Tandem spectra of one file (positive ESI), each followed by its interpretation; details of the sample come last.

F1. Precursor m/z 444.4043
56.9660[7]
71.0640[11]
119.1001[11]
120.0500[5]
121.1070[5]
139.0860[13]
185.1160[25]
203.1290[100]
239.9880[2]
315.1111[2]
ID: Best ion formula, uncertain: C26H54NO4+. RT = 768 s

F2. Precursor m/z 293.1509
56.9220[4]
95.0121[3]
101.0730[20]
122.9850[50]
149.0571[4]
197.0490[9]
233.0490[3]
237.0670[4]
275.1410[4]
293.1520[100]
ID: Not annotated. RT = 768 s

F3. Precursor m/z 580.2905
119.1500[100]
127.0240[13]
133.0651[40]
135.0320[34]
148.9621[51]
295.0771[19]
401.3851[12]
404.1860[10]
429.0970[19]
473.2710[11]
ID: Not annotated. RT = 767 s

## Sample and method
Organism or sample type: Homo sapiens
Acquired on: Orbitrap Eclipse
Preparation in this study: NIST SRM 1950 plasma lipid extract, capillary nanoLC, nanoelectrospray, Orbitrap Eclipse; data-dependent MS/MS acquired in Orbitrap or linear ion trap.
Study design: Lipidomics of NIST SRM 1950 reference plasma was used to test a capillary LC/nanoelectrospray method on an Orbitrap Tribrid instrument. MS/MS acquisition in the Orbitrap analyzer was compared with acquisition in the quadrupole linear ion trap (QLT), each in triplicate.
Material: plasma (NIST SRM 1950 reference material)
Method: MS/MS in quadrupole linear ion trap
Project: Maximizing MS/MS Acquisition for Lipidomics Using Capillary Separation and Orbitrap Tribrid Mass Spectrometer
